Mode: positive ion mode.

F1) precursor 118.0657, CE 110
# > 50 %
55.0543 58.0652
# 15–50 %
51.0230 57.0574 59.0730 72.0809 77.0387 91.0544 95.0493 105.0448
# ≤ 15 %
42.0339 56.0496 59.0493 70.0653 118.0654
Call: Mass differences fit HCN to 91.0544. Fragment formulas: 91.0544 C7H7+, 77.0387 C6H5+. Composition C8H8N+; not identified further.

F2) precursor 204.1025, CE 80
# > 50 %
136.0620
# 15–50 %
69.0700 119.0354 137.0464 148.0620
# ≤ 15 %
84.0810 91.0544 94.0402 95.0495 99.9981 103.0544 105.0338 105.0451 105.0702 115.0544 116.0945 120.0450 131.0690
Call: Ion formula probably C12H14NO2+. This scan alone may not settle the call. Some main peaks are unassigned, so the spectrum may be mixed.

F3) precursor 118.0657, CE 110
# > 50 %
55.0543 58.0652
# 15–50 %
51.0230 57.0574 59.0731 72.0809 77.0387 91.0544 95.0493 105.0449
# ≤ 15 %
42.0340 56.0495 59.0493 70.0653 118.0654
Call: Mass differences fit HCN to 91.0544. Main product ions: 77.0387 C6H5+, 51.0230 C4H3+. Composition C8H8N+; not identified further.

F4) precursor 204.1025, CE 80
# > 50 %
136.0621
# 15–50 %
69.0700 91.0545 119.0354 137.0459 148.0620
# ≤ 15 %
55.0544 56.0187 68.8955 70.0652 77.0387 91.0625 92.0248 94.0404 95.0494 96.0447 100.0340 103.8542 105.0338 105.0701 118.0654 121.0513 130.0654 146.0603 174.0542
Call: Ion formula probably C12H14NO2+. This scan alone may not settle the call.

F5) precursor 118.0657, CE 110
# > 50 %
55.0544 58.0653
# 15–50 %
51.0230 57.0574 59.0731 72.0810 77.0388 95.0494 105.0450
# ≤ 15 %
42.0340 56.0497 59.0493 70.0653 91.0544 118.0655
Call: Mass differences fit HCN to 91.0544. Fragment formulas: 77.0388 C6H5+, 51.0230 C4H3+. Composition C8H8N+; not identified further.

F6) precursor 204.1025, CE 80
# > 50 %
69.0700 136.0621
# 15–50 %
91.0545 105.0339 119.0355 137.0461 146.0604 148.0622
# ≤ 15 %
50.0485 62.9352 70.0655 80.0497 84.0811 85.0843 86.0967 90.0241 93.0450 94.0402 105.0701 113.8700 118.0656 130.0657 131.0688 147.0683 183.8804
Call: Ion formula probably C12H14NO2+. This scan alone may not settle the call.

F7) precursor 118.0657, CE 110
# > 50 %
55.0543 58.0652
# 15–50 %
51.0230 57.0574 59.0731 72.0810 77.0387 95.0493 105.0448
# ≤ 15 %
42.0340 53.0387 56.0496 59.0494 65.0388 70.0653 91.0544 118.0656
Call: Mass differences fit HCN to 91.0544. Main product ions: 91.0544 C7H7+, 77.0387 C6H5+, 51.0230 C4H3+. Composition C8H8N+; not identified further.

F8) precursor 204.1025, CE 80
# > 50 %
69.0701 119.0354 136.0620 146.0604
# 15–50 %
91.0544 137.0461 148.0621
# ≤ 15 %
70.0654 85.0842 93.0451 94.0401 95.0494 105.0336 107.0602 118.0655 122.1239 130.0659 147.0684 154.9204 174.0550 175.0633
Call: Ion formula probably C12H14NO2+. This scan alone may not settle the call.

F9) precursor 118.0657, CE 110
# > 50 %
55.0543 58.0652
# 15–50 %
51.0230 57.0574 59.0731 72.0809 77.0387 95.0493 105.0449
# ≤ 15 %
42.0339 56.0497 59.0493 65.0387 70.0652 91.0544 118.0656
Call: Mass differences fit HCN to 91.0544. Main product ions: 91.0544 C7H7+, 77.0387 C6H5+, 51.0230 C4H3+, 42.0339 C2H4N+. Composition C8H8N+; not identified further.

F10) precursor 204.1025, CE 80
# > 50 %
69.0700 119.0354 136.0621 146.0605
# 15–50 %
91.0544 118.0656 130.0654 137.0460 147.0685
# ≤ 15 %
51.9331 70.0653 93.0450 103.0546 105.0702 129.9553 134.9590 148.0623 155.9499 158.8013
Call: Ion formula probably C12H14NO2+. This scan alone may not settle the call. (p = 0.88).

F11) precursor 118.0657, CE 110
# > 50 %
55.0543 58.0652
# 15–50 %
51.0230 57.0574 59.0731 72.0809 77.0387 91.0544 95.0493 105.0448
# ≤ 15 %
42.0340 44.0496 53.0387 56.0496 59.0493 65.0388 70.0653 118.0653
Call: Mass differences fit HCN to 91.0544. Fragments: 91.0544 C7H7+, 77.0387 C6H5+, 51.0230 C4H3+, 42.0340 C2H4N+. Composition C8H8N+; not identified further.

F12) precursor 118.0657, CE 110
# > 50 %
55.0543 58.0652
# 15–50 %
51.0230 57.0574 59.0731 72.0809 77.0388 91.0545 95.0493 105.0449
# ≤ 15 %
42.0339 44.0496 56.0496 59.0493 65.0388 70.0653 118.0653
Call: Mass differences fit HCN to 91.0545. Composition C8H8N+; not identified further.

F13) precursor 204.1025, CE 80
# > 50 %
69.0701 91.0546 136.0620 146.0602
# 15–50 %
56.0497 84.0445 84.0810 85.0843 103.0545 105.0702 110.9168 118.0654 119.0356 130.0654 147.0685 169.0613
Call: Fragments: 146.0602 C9H8NO+, 91.0546 C7H7+, 69.0701 C5H9+, 56.0497 C3H6N+. Ion formula probably C12H14NO2+. (p = 0.90).

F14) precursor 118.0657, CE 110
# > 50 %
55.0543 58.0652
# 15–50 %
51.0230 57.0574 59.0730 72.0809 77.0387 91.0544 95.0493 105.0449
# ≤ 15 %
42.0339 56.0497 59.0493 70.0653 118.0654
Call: Mass differences fit HCN to 91.0544. Main product ions: 91.0544 C7H7+, 77.0387 C6H5+, 51.0230 C4H3+. Composition C8H8N+; not identified further.

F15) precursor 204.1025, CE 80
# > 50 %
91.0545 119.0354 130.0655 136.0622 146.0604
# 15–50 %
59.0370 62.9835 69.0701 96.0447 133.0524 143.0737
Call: Ion formula probably C12H14NO2+. (p = 0.58).

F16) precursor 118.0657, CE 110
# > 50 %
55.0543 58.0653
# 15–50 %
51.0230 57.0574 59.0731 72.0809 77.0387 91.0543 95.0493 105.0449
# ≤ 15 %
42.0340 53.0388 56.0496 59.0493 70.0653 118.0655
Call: Mass differences fit HCN to 91.0543. Peaks explained: 91.0543 C7H7+, 77.0387 C6H5+, 51.0230 C4H3+. Composition C8H8N+; not identified further.

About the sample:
Source: Bacteroides uniformis
Instrument: Thermo Orbitrap Exploris 480
Preparation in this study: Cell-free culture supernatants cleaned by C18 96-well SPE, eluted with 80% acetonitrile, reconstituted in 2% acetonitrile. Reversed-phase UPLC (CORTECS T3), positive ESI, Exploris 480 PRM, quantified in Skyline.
Strain: strain C3
Material: culture supernatant
Medium: tryptic soy broth
Sample: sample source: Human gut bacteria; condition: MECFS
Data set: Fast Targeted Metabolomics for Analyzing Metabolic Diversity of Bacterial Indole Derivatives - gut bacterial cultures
